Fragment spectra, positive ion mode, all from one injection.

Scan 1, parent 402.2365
DOMINANT [>40%]: 402.2315 [precursor] / 270.1790 / 247.1106. INTERMEDIATE [10-40%]: 385.2075 [C17H29N4O6+ loss of NH3] / 339.2078 / 304.1274 [C10H18N5O6+ loss of C7H14] / 289.1522 / 232.1259 [C9H18N3O4+] / 225.1557 [C7H21N4O4+] / 215.1039 / 205.0972 [C11H13N2O2+] / 190.0843 / 188.0705 [C11H10NO2+] / 171.1131 [C8H15N2O2+] / 155.0812 [C7H11N2O2+] / 133.0600 [C4H9N2O3+] / 129.1027 [C6H13N2O+] / 127.0849.
Assignment: Best ion formula, uncertain: C17H32N5O6+. The call may need more than this one scan. RT = 1.2 min

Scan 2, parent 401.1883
DOMINANT [>40%]: 401.1851 [precursor] / 247.1093. INTERMEDIATE [10-40%]: 304.1309 / 270.1805 [C13H24N3O3+] / 155.0818 [C7H11N2O2+] / 133.0604 [C4H9N2O3+] / 127.0858 [C6H11N2O+]. MINOR [<10%]: 385.2122 / 307.1866 / 289.1500 / 252.1300 / 248.1141 / 232.1305 / 225.1572 / 171.1095 / 129.1042 / 128.0930 / 120.0777.
Assignment: Best ion formula, uncertain: C17H29N4O5S+. RT = 1.2 min

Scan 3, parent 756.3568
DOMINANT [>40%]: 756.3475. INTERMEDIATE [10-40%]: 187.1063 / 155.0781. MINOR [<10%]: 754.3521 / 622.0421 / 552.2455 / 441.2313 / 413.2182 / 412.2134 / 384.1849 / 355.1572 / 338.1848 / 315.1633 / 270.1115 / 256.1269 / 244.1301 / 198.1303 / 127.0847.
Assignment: Formula: undetermined. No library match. RT = 1.2 min

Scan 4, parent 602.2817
DOMINANT [>40%]: 602.2772 [precursor] / 432.1707 / 417.1801 [C13H29N4O11+] / 171.0760 [C7H11N2O3+]. INTERMEDIATE [10-40%]: 433.1721 / 418.1831 / 412.2159 / 357.1371 / 320.1263 / 263.1043 / 262.1005 / 242.1116 / 214.1193 [C9H16N3O3+] / 191.0645 / 187.0721 / 155.0807 [C7H11N2O2+] / 143.0824 [C6H11N2O2+]. MINOR [<10%]: 166.0530.
Assignment: Ion C24H40N7O11+, likely [M+H]+ of C24H39N7O11; structure open. This scan alone may not settle the call. RT = 1.2 min

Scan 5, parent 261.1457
DOMINANT [>40%]: 244.1162 [C11H18NO5+ loss of NH3] / 198.1133 [C10H16NO3+ loss of CH5NO2] / 132.1024 [C6H14NO2+]. INTERMEDIATE [10-40%]: 245.1194 / 243.1366 / 242.0858 / 213.0847 [C9H13N2O4+ loss of C2H8O] / 185.0692 / 181.0340 / 171.1108 [C8H15N2O2+ loss of C3H6O3] / 167.0826 [C8H11N2O2+ loss of C3H10O3] / 150.0576 / 142.0443 / 133.1055 / 133.0366 / 130.0495 [C5H8NO3+] / 114.0521 / 102.0562 [C4H8NO2+].
Assignment: Tentatively gamma-Glutamylleucine, CC(C)CC(NC(=O)CCC(N)C(=O)O)C(=O)O or a related isomer (C11H20N2O5, [M+H]+). Class: Carboxylic acids and derivatives. RT = 1.2 min.
Ranked candidates for C11H20N2O5 [M+H]+: 2-[[(4S)-4-amino-4-carboxybutanoyl]amino]hexanoic acid, CCCCC(NC(=O)CCC(N)C(=O)O)C(=O)O, p=0.19 | gamma-Glu-Ile, CCC(C)C(NC(=O)CCC(N)C(=O)O)C(=O)O, p=0.17 | gamma-Glutamylleucine, CC(C)CC(NC(=O)CCC(N)C(=O)O)C(=O)O, p=0.08 | Glu-Leu, CC(C)CC(NC(=O)C(N)CCC(=O)O)C(=O)O, p=0.03 | none of these, p=0.53

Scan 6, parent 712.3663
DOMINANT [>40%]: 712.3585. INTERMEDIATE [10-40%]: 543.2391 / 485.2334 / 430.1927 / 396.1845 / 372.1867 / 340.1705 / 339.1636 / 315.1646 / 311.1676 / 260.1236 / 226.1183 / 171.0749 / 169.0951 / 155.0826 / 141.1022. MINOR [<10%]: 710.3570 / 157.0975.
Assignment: Formula: undetermined. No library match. RT = 1.4 min

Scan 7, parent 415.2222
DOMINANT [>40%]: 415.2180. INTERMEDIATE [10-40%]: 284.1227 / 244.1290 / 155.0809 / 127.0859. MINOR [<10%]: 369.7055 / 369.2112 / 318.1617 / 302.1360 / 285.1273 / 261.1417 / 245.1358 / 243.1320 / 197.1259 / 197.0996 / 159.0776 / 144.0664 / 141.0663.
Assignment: Neutral losses: CH2O2 to 369.2112. Ranked ion formulas (unconfirmed): C21H32N2NaO5+ (score 0.13, explains 96%). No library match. RT = 1.5 min

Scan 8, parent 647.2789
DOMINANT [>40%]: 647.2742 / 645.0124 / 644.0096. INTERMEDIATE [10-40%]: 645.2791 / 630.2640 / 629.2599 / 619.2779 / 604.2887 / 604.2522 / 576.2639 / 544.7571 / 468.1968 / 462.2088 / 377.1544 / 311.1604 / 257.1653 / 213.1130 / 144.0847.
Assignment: Neutral losses: H2O to 629.2599, CO to 619.2779. Formula: undetermined. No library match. RT = 1.5 min

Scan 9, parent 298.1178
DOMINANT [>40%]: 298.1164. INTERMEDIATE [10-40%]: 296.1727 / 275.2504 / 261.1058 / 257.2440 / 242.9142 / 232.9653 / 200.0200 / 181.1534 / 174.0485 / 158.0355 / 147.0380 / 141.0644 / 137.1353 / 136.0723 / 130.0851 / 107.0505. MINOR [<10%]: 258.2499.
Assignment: The ion is C14H17N3NaO3+. This ion alone may not settle the call. RT = 1.5 min

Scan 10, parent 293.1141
DOMINANT [>40%]: 293.1110 [precursor] / 247.1040 / 182.0816 [C9H12NO3+] / 165.0539 [C9H9O3+] / 136.0741 [C8H10NO+]. INTERMEDIATE [10-40%]: 291.1968 / 290.1598 / 273.1249 / 271.1767 / 261.1187 / 256.1483 / 252.1539 / 248.1166 / 230.0825 [C13H12NO3+ loss of CH5NO2] / 202.0829 / 195.1149 / 183.0806 [C13H11O+] / 174.1001.
Assignment: Best ion formula, uncertain: C14H17N2O5+. Class: Carboxylic acids and derivatives. RT = 1.6 min.
Ranked candidates for C14H18N2O6 [M+H-H2O]+: Glutamyltyrosine, NC(CCC(=O)NC(Cc1ccc(O)cc1)C(=O)O)C(=O)O, p=0.12 | alpha-Glutamyl-Tyrosine, NC(CCC(=O)O)C(=O)NC(Cc1ccc(O)cc1)C(=O)O, p=0.04 | none of these, p=0.84

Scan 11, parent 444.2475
DOMINANT [>40%]: 244.1281 [C10H18N3O4+]. INTERMEDIATE [10-40%]: 245.1302 / 147.0745. MINOR [<10%]: 444.2426 [precursor] / 406.2124 / 405.7059 / 405.2138 / 369.6943 / 272.1345 / 256.1769 / 227.1045 / 215.1397 [C10H19N2O3+] / 197.1013 / 174.1322 / 173.1266 / 171.0756 / 143.0831 / 130.0490 [C5H8NO3+].
Assignment: Ion C19H34N5O7+, likely [M+H]+ of C19H33N5O7; structure open. This scan alone may not settle the call. RT = 1.6 min.
Ranked candidates for C19H33N5O7 [M+H]+: CCC(C)C(NC(=O)C(N)CO)C(=O)N1CCCC1C(=O)NC(CCC(N)=O)C(=O)O (in silico), p=0.11 | CC(C)CC(NC(=O)C(N)CO)C(=O)N1CCCC1C(=O)NC(CCC(N)=O)C(=O)O (in silico), p=0.06 | none of these, p=0.83

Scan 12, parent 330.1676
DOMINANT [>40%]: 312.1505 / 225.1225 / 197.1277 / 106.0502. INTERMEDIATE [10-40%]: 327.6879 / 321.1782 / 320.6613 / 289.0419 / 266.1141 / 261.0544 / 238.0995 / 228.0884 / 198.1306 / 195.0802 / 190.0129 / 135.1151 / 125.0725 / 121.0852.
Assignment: Best ion formula, uncertain: C14H24N3O6+. RT = 1.7 min

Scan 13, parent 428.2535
DOMINANT [>40%]: 353.2174 [C17H29N4O4+ loss of C2H5NO2] / 272.1589 / 260.1239 [C10H18N3O5+] / 217.1180 [C9H17N2O4+] / 215.1382 [C10H19N2O3+] / 169.1329 [C9H17N2O+] / 155.0803 [C7H11N2O2+]. INTERMEDIATE [10-40%]: 330.1661 [C14H24N3O6+ loss of C5H10N2] / 329.1823 [C14H25N4O5+ loss of C5H9NO] / 325.2228 [C16H29N4O3+] / 302.1702 [C13H24N3O5+] / 298.0939 / 216.1414 / 197.1263 / 187.1391 / 175.1100 / 171.0718 / 127.0877 [C6H11N2O+].
Assignment: Best ion formula, uncertain: C19H34N5O6+. RT = 1.8 min.
Ranked candidates for C19H33N5O6 [M+H]+: CC(C)C(N)C(=O)N1CCCC1C(=O)NCC(=O)NC(C(=O)NCC(=O)O)C(C)C, p=0.45 | none of these, p=0.55

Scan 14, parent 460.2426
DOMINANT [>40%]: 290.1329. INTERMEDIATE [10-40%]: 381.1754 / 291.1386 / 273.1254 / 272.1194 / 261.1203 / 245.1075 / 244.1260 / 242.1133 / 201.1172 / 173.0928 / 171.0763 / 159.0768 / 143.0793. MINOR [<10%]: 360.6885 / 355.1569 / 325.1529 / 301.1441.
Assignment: Formula: undetermined. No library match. RT = 1.8 min

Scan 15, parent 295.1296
DOMINANT [>40%]: 295.1269 [precursor] / 166.0856 [C9H12NO2+] / 120.0800 [C8H10N+]. INTERMEDIATE [10-40%]: 278.1006 [C14H16NO5+ loss of NH3] / 265.2577 / 233.0989 / 232.0946 [C13H14NO3+ loss of CH5NO2] / 186.0899 [C12H12NO+] / 185.0717 [C11H9N2O+] / 167.0896 / 143.0711 [C7H11O3+] / 103.0555 [C8H7+]. MINOR [<10%]: 289.1194 / 268.0818 / 249.1274 / 151.1470 [C11H19+] / 136.0420 / 121.0828.
Assignment: Tentatively Glutamylphenylalanine, NC(CCC(=O)NC(Cc1ccccc1)C(=O)O)C(=O)O (C14H18N2O5, [M+H]+). Class: Carboxylic acids and derivatives. RT = 1.8 min.
Ranked candidates for C14H18N2O5 [M+H]+: Glutamylphenylalanine, NC(CCC(=O)NC(Cc1ccccc1)C(=O)O)C(=O)O, p=0.62 | none of these, p=0.38

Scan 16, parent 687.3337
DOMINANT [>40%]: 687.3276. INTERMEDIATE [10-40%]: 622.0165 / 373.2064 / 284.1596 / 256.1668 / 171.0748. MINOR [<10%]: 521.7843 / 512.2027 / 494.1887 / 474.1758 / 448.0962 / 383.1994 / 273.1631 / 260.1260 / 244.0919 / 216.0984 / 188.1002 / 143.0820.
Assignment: Formula: undetermined. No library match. RT = 1.9 min

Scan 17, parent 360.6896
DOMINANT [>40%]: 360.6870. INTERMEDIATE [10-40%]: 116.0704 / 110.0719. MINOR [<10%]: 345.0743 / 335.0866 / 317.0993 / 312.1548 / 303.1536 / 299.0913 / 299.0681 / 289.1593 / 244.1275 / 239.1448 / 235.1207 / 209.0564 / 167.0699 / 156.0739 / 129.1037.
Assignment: By mass alone: 129.1037 C6H13N2O+, 116.0704 C5H10NO2+. Formula: undetermined. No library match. RT = 2.0 min

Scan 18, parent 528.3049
DOMINANT [>40%]: 528.3004 [precursor] / 183.1487 [C10H19N2O+]. INTERMEDIATE [10-40%]: 526.2930 / 399.1550 / 358.1774 / 318.1643 / 312.1873 / 299.0670 / 286.1426 [C17H20NO3+] / 226.0790 / 218.1182 / 217.1163 / 212.1437 [C15H18N+] / 211.1409 [C6H19N4O4+] / 199.1035 [C4H15N4O5+] / 177.0028 / 174.0957 / 173.0935 [C7H13N2O3+].
Assignment: Best ion formula, uncertain: C24H42N5O8+. The call may need more than this one scan. RT = 2.0 min

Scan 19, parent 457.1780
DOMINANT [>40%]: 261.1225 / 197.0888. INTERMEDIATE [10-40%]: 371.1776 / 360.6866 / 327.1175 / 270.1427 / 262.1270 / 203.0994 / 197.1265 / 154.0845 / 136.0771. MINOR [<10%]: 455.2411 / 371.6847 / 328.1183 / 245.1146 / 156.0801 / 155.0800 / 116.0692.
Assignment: Neutral losses: C3H2O3 to 371.1776. By mass alone: 116.0692 C5H10NO2+. Formula: undetermined. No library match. RT = 2.0 min

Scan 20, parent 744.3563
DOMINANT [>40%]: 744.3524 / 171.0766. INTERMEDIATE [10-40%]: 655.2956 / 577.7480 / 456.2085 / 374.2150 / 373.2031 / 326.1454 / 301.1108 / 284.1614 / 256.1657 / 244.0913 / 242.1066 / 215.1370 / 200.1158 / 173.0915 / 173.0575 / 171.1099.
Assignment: Formula: undetermined. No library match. RT = 2.1 min

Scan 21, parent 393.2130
DOMINANT [>40%]: 393.2084 [precursor]. INTERMEDIATE [10-40%]: 328.1933 / 294.1436 / 197.0872. MINOR [<10%]: 391.6517 / 380.6670 / 365.1454 / 363.7082 / 328.6898 / 295.1456 / 287.0988 / 263.0714 [C9H12N4NaO4+] / 195.0763 / 172.1059 / 171.0736 / 155.0778 / 129.0664 / 101.0718 [C4H9N2O+].
Assignment: Ion C17H30N4NaO5+, likely [M+Na]+ of C17H30N4O5; structure open. Class: Polypeptides. This ion alone may not settle the call. RT = 2.2 min

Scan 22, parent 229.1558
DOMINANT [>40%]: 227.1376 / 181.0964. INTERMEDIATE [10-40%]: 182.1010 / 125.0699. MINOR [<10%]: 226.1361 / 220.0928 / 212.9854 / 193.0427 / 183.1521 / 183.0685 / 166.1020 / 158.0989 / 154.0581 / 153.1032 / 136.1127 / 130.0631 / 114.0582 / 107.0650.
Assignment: Ranked ion formulas (unconfirmed): C11H21N2O3+ (score 0.60, explains 45%). If right, neutral C11H20N2O3, [M+H]+. If C11H21N2O3+: fragment formulas: 181.0964 C9H13N2O2+, 153.1032 C8H13N2O+, 136.1127 C9H14N+, 130.0631 C9H8N+, 125.0699 C6H9N2O+. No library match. RT = 2.3 min

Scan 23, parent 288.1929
DOMINANT [>40%]: 288.1915 [precursor] / 175.1068 [C7H15N2O3+] / 171.1120 [C8H15N2O2+]. INTERMEDIATE [10-40%]: 243.1702 [C12H23N2O3+ loss of CH3NO] / 176.1110 / 172.1161 / 143.1178 [C7H15N2O+] / 129.1026 [C6H13N2O+] / 118.0872 [C5H12NO2+]. MINOR [<10%]: 275.0976 / 270.1807 [C13H24N3O3+ loss of H2O] / 261.2027 / 260.1967 [C12H26N3O3+ loss of CO] / 225.7623 / 225.1564 / 178.0864 [C10H12NO2+] / 144.1207 / 116.0719 [C5H10NO2+].
Assignment: Ion C13H26N3O4+, likely [M+H]+ of C13H25N3O4; structure open. RT = 2.5 min.
Ranked candidates for C13H25N3O4 [M+H]+: Ile-Gly-Val, CCC(C)C(N)C(=O)NCC(=O)NC(C(=O)O)C(C)C, p=0.22 | Gly-Ile-Val, CCC(C)C(NC(=O)CN)C(=O)NC(C(=O)O)C(C)C, p=0.06 | Leu-Gly-Val, CC(C)CC(N)C(=O)NCC(=O)NC(C(=O)O)C(C)C, p=0.06 | none of these, p=0.66

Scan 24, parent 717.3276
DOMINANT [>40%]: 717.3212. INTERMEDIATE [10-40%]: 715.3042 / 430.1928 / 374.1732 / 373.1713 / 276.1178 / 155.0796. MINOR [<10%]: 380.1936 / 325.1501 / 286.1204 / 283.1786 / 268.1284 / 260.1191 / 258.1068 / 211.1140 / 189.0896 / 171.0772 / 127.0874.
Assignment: Formula: undetermined. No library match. RT = 2.7 min

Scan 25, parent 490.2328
DOMINANT [>40%]: 286.1400. INTERMEDIATE [10-40%]: 490.2300 [precursor] / 287.1415 / 245.1120 [C10H17N2O5+] / 173.0923 [C7H13N2O3+] / 171.0777 [C7H11N2O3+] / 143.0822 [C6H11N2O2+] / 120.0809 [C8H10N+]. MINOR [<10%]: 488.2495 / 393.2130 [C19H29N4O5+ loss of C4H3NO2] / 375.1610 [C18H23N4O5+] / 261.1224 [C14H17N2O3+] / 246.1209 / 205.0968 [C11H13N2O2+] / 187.1084 / 169.0970 [C8H13N2O2+] / 127.0864 [C6H11N2O+] / 116.0706 [C5H10NO2+].
Assignment: Ion C23H32N5O7+, likely [M+H]+ of C23H31N5O7; structure open. RT = 3.0 min.
Ranked candidates for C23H31N5O7 [M+H]+: Gly-Phe-Hyp-Gly-Pro, NCC(=O)NC(Cc1ccccc1)C(=O)N1CC(O)CC1C(=O)NCC(=O)N1CCCC1C(=O)O, p=0.45 | none of these, p=0.55

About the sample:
Organism or sample type: Streptococcus pneumoniae
Instrument: maXis
Material: biofilm extract
Title: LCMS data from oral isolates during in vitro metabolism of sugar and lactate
